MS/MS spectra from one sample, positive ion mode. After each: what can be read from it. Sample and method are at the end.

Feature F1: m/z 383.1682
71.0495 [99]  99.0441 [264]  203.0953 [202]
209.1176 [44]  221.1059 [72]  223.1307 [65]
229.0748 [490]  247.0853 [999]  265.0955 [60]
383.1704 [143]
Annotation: Fragments with one fitting formula: 99.0441 C5H7O2+, 71.0495 C4H7O+. No formula scored well. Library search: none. Retention time: 3.4 min.

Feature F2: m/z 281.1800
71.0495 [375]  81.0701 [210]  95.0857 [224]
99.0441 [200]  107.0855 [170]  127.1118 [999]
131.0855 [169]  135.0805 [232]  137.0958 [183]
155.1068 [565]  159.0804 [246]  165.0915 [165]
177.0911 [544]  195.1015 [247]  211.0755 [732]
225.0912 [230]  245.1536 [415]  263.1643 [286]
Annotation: Fragments with one fitting formula: 95.0857 C7H11+, 81.0701 C6H9+, 71.0495 C4H7O+. No formula scored well. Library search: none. Retention time: 3.4 min.

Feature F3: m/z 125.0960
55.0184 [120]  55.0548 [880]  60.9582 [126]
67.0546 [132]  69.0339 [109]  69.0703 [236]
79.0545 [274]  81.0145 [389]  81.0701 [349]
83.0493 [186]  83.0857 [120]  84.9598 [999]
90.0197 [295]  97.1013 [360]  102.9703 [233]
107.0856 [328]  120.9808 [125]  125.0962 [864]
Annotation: The ion is C8H13O+. Estimated probability 1.00. Retention time: 3.0 min.
Peaks:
107.0856 = C8H11+ (loss of H2O)
97.1013 = C7H13+ (loss of CO)
83.0857 = C6H11+ (loss of C2H2O)
83.0493 = C5H7O+ (loss of C3H6)
81.0701 = C6H9+ (loss of C2H4O)
79.0545 = C6H7+ (loss of C2H6O)
69.0703 = C5H9+ (loss of C3H4O)
69.0339 = C4H5O+ (loss of C4H8)
67.0546 = C5H7+ (loss of C3H6O)
55.0548 = C4H7+ (loss of C4H6O)
55.0184 = C3H3O+ (loss of C5H10)

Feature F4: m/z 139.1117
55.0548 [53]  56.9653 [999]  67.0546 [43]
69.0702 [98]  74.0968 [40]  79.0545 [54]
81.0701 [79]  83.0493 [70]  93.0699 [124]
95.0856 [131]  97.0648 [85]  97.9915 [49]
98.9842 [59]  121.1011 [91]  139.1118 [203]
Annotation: The ion is C9H15O+. Possibly formed in the source. Some main peaks are unassigned, so the spectrum may be mixed. Retention time: 3.2 min.

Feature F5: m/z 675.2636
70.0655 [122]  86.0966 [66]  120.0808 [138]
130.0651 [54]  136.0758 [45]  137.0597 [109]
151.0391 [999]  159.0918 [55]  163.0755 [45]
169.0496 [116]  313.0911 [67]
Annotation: Fragments with one fitting formula: 159.0918 C10H11N2+, 130.0651 C9H8N+, 120.0808 C8H10N+, 86.0966 C5H12N+, 70.0655 C4H8N+. No formula scored well. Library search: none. Retention time: 3.1 min.

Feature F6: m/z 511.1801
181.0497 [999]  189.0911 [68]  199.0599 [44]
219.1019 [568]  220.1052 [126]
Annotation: Ion formula probably C24H31O12+. Estimated probability 0.72. Retention time: 2.6 min.
Peaks:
219.1019 = C13H15O3+
199.0599 = C9H11O5+
189.0911 = C12H13O2+
181.0497 = C9H9O4+

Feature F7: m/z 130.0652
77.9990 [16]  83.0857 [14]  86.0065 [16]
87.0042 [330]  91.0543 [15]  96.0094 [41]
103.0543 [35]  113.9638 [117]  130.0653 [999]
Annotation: The ion is C9H8N+. This scan alone may not settle the call. Retention time: 2.8 min.

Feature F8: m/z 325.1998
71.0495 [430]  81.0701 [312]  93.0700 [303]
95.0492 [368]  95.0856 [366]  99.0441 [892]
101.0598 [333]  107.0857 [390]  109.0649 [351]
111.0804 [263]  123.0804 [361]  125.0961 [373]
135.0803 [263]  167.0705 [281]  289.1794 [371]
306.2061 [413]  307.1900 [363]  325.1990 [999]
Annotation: Losses from the precursor: H2O to 307.1900, 2 H2O to 289.1794. Fragments with one fitting formula: 109.0649 C7H9O+, 107.0857 C8H11+, 101.0598 C5H9O2+, 99.0441 C5H7O2+, 95.0856 C7H11+, 95.0492 C6H7O+, 93.0700 C7H9+, 81.0701 C6H9+, 71.0495 C4H7O+. No formula scored well. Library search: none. Retention time: 3.2 min.

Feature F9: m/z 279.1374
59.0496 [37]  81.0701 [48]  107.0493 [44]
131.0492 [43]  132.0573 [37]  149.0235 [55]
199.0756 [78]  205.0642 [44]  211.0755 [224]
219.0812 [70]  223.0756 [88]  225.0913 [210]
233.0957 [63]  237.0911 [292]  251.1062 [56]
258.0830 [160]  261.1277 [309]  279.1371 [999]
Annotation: Ion C19H19O2+, likely [M+H]+ of C19H18O2; structure open. Estimated probability 0.85. Retention time: 2.5 min.
Peaks:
279.1371 = precursor
261.1277 = C19H17O+ (loss of H2O)
251.1062 = C17H15O2+ (loss of C2H4)
237.0911 = C16H13O2+ (loss of C3H6)
233.0957 = C17H13O+ (loss of C2H6O)
225.0913 = C15H13O2+ (loss of C4H6)
223.0756 = C15H11O2+ (loss of C4H8)
219.0812 = C16H11O+ (loss of C3H8O)
211.0755 = C14H11O2+ (loss of C5H8)
205.0642 = C15H9O+ (loss of C4H10O)
199.0756 = C13H11O2+ (loss of C6H8)
132.0573 = C9H8O+•
131.0492 = C9H7O+
107.0493 = C7H7O+
81.0701 = C6H9+
59.0496 = C3H7O+
Structure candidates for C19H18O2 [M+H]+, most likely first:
Oc1ccc2cc1-c1cc(ccc1O)CCC=CC=CC2, p=0.20
Oc1ccc2cc1Oc1ccc(cc1)CCC=CC=CC2, p=0.08
none of these, p=0.72

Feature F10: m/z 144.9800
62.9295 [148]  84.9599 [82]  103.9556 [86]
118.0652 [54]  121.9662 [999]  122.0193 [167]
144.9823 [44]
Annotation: Reads as inorganic or metal-containing ion. Estimated probability 0.80. Retention time: 2.6 min.

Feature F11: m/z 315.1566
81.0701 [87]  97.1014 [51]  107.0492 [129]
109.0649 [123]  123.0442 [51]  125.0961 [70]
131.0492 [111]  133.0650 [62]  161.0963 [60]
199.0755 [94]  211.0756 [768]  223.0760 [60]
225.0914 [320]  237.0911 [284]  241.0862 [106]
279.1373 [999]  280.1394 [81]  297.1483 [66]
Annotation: The ion is C17H24NaO4+. Another ion of the same compound would help confirm this. Retention time: 3.1 min.

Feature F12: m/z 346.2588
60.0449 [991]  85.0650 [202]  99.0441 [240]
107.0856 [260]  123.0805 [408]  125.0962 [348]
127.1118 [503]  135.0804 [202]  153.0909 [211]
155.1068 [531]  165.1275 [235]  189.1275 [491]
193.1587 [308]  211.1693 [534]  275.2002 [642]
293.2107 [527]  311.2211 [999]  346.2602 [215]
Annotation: Ion formula probably C18H36NO5+. Estimated probability 0.56. Retention time: 3.2 min.
Peaks:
346.2602 = precursor
311.2211 = C18H31O4+ (loss of H2O + NH3)
293.2107 = C18H29O3+ (loss of 2 H2O + NH3)
275.2002 = C18H27O2+ (loss of H9NO3)
211.1693 = C13H23O2+
189.1275 = C13H17O+
165.1275 = C11H17O+
155.1068 = C9H15O2+
153.0909 = C9H13O2+
135.0804 = C9H11O+
127.1118 = C8H15O+
107.0856 = C8H11+
99.0441 = C5H7O2+
85.0650 = C5H9O+

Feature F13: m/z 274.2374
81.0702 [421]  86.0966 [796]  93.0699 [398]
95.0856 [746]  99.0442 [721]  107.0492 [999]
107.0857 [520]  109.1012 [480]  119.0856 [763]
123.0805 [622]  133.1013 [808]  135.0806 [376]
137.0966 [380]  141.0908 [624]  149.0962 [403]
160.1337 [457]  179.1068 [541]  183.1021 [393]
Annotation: Ion formula probably C15H32NO3+. Another ion of the same compound would help confirm this. Estimated probability 0.82. Retention time: 2.9 min.
Peaks:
160.1337 = C8H18NO2+
149.0962 = C10H13O+
141.0908 = C8H13O2+
137.0966 = C9H13O+
135.0806 = C9H11O+
119.0856 = C9H11+
109.1012 = C8H13+
107.0857 = C8H11+
107.0492 = C7H7O+
99.0442 = C5H7O2+
95.0856 = C7H11+
93.0699 = C7H9+
86.0966 = C5H12N+
81.0702 = C6H9+

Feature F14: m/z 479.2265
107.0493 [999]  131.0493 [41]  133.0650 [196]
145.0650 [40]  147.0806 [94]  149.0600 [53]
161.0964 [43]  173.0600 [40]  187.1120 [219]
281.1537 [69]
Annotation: [M+H]+ of C25H34O9; a weak lead is OCC1OC(OC(CCc2ccc(O)cc2)CC(O)CCc2ccc(O)cc2)C(O)C(O)C1O or something close to it. Estimated probability 0.61. Retention time: 2.8 min.
Peaks:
281.1537 = C19H21O2+
187.1120 = C13H15O+
173.0600 = C11H9O2+
161.0964 = C11H13O+
149.0600 = C9H9O2+
147.0806 = C10H11O+
145.0650 = C10H9O+
133.0650 = C9H9O+
131.0493 = C9H7O+
107.0493 = C7H7O+
Structure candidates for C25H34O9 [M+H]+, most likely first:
OCC1OC(OC(CCc2ccc(O)cc2)CC(O)CCc2ccc(O)cc2)C(O)C(O)C1O, p=0.61
OCC1OC(OC(CCCCc2ccc(O)c(O)c2)CCc2ccc(O)cc2)C(O)C(O)C1O, p=0.05
none of these, p=0.34

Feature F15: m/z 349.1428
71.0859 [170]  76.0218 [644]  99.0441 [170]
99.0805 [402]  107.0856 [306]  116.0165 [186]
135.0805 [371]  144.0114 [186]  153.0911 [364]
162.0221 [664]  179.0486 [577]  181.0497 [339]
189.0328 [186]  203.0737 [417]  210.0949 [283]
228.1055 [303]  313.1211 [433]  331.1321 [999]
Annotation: Ion C14H25N2O6S+, likely [M+H]+ of C14H24N2O6S; structure open. Likely class: Carboxylic acids and derivatives. Estimated probability 0.90. Retention time: 2.5 min.
Peaks:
331.1321 = C14H23N2O5S+ (loss of H2O)
313.1211 = C14H21N2O4S+ (loss of 2 H2O)
228.1055 = C11H18NO2S+
210.0949 = C11H16NOS+
203.0737 = C9H15O3S+
181.0497 = C9H9O4+
162.0221 = C5H8NO3S+
153.0911 = C9H13O2+
144.0114 = C5H6NO2S+
135.0805 = C9H11O+
116.0165 = C4H6NOS+
107.0856 = C8H11+
99.0805 = C6H11O+
99.0441 = C5H7O2+
76.0218 = C2H6NS+
71.0859 = C5H11+
Structure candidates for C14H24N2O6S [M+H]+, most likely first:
CCCCCC(=O)C(CC(=O)O)SCC(N)C(=O)NCC(=O)O (in silico), p=0.10
none of these, p=0.90

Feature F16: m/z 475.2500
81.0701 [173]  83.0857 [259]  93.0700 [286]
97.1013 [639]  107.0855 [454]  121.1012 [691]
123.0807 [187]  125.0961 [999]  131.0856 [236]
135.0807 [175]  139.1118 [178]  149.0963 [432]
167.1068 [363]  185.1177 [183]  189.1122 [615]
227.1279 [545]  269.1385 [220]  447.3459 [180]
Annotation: Fragments with one fitting formula: 149.0963 C10H13O+, 135.0807 C9H11O+, 131.0856 C10H11+, 107.0855 C8H11+, 97.1013 C7H13+, 93.0700 C7H9+, 83.0857 C6H11+, 81.0701 C6H9+. Candidate ion formulas, none certain: C30H35O5+ (96% of fragment height). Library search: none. Retention time: 3.5 min.

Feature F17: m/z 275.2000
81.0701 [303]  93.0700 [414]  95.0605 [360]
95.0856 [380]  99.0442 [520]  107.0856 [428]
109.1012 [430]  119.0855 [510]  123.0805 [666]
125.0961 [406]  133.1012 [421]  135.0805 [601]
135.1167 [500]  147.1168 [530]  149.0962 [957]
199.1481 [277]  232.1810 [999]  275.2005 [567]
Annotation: The ion is C18H27O2+. Likely class: Prenol lipids. Estimated probability 1.00. Retention time: 3.0 min.
Peaks:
275.2005 = precursor
199.1481 = C15H19+ (loss of C3H8O2)
149.0962 = C10H13O+
147.1168 = C11H15+
135.1167 = C10H15+
135.0805 = C9H11O+
119.0855 = C9H11+
109.1012 = C8H13+
107.0856 = C8H11+
99.0442 = C5H7O2+
95.0856 = C7H11+
93.0700 = C7H9+
81.0701 = C6H9+

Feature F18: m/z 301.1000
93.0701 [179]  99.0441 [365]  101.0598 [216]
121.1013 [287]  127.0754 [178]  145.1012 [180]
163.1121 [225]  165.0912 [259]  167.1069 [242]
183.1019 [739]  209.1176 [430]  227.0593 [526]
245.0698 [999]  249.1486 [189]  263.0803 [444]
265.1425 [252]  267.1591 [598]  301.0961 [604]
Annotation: Probably not a sample metabolite as such: calcium adduct ion, CaC9H25O6S+. Estimated probability 0.53. Retention time: 2.6 min.

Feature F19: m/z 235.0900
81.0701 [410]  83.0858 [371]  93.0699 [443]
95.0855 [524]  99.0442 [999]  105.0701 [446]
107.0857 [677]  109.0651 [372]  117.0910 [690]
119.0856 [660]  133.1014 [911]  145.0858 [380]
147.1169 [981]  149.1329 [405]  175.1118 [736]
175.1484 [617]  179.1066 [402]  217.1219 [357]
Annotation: Fragments with one fitting formula: 147.1169 C11H15+, 119.0856 C9H11+, 109.0651 C7H9O+, 107.0857 C8H11+, 105.0701 C8H9+, 95.0855 C7H11+, 93.0699 C7H9+, 83.0858 C6H11+, 81.0701 C6H9+. No formula scored well. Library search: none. Retention time: 2.9 min.

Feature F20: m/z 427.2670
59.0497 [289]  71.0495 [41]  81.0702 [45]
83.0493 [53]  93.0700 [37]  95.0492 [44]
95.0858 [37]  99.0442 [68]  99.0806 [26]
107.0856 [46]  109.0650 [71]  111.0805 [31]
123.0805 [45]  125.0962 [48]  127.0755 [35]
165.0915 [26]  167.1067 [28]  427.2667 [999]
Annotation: Fragments with one fitting formula: 127.0755 C7H11O2+, 111.0805 C7H11O+, 109.0650 C7H9O+, 107.0856 C8H11+, 99.0806 C6H11O+, 99.0442 C5H7O2+, 95.0858 C7H11+, 95.0492 C6H7O+, 93.0700 C7H9+, 83.0493 C5H7O+, 81.0702 C6H9+, 71.0495 C4H7O+, 59.0497 C3H7O+. Candidate ion formulas, none certain: C23H39O7+ (100% of fragment height). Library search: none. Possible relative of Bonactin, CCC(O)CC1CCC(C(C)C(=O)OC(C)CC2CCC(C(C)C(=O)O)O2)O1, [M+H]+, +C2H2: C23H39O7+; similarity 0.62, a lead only. Retention time: 3.6 min.

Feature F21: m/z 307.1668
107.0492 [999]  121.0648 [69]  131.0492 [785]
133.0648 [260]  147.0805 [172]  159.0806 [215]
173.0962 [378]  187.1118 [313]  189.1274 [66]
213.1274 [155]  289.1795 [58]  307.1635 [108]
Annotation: Fragments with one fitting formula: 121.0648 C8H9O+, 107.0492 C7H7O+. Candidate ion formulas, none certain: C14H28O5P+ (91% of fragment height). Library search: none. Retention time: 3.3 min.

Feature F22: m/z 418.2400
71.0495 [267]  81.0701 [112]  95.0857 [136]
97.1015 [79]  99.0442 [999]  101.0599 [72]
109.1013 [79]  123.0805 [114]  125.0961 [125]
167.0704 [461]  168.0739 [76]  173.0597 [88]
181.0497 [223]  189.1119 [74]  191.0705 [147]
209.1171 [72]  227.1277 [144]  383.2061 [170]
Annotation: Fragments with one fitting formula: 109.1013 C8H13+, 101.0599 C5H9O2+, 99.0442 C5H7O2+, 97.1015 C7H13+, 95.0857 C7H11+, 81.0701 C6H9+, 71.0495 C4H7O+. No formula scored well. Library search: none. Retention time: 3.6 min.

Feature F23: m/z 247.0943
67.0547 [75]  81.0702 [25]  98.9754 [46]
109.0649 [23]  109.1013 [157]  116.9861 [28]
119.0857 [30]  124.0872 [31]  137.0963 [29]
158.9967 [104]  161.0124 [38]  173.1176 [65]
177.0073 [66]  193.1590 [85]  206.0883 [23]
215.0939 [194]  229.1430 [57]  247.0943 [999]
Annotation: The ion is C12H16NaO4+. Another ion of the same compound would help confirm this. Retention time: 2.7 min.

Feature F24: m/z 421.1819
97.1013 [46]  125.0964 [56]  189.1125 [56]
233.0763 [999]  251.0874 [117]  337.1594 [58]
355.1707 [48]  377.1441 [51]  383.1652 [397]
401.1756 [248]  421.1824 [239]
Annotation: Losses from the precursor: HF to 401.1756. No formula scored well. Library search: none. Retention time: 2.8 min.

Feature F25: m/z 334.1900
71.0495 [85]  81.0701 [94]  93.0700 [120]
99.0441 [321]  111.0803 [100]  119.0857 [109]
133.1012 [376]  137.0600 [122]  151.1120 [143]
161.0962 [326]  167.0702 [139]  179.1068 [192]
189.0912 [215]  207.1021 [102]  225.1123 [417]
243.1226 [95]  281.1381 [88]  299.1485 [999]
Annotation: Fragments with one fitting formula: 151.1120 C10H15O+, 119.0857 C9H11+, 99.0441 C5H7O2+, 93.0700 C7H9+, 81.0701 C6H9+, 71.0495 C4H7O+. No formula scored well. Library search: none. Retention time: 3.0 min.

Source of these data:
Sample origin: Homo sapiens
MS platform: Q Exactive
Material: oral cavity
Method: C18 positive ESI, Q Exactive
Clinical group: healthy
Extract: ethanol-water (9:1)
Data set: Amerindians UrbanizationGradient
